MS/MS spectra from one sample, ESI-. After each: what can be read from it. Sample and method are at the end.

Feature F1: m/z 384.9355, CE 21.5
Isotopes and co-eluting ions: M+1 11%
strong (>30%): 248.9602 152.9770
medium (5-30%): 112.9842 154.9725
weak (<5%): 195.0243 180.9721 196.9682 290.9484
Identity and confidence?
Likely inorganic or metal-containing ion. RT = 38.0 min

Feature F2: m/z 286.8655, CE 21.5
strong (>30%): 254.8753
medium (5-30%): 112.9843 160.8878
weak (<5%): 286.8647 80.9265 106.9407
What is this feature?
Likely inorganic or metal-containing ion. This scan alone may not settle the call. RT = 38.0 min

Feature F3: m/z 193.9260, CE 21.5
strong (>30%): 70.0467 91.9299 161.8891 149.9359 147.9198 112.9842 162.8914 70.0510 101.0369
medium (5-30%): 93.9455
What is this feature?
Likely inorganic or metal-containing ion. The spectrum may be mixed. RT = 38.0 min

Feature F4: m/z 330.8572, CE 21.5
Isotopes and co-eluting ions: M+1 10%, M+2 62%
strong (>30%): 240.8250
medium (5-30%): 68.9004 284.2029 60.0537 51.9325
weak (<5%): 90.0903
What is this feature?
Likely inorganic or metal-containing ion. RT = 38.0 min

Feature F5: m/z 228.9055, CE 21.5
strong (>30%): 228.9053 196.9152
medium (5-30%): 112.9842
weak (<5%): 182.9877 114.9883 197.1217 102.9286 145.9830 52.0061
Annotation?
Likely inorganic or metal-containing ion. RT = 38.0 min

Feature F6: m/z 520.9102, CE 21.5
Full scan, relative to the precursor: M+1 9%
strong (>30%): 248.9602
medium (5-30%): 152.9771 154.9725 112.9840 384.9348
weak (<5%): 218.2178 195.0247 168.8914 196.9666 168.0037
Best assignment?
Likely inorganic or metal-containing ion. RT = 38.0 min

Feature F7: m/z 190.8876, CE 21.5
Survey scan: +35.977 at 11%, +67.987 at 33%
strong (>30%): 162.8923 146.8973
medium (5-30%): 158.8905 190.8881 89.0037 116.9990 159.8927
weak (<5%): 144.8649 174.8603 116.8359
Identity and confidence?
Likely inorganic or metal-containing ion. RT = 38.0 min

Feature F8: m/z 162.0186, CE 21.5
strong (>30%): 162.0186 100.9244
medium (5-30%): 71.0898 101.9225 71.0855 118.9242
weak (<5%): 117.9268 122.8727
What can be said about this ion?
Likely inorganic or metal-containing ion. The spectrum may be mixed. RT = 38.0 min

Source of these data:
Species: Solanum lycopersicum
Instrument: Thermo Q Exactive Plus Orbitrap
Material: roots
Extract: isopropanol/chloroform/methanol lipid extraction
Method: C30 reversed phase, negative mode
Strain: Moneymaker
Treatment: hypoxia (48 h waterlogging)
This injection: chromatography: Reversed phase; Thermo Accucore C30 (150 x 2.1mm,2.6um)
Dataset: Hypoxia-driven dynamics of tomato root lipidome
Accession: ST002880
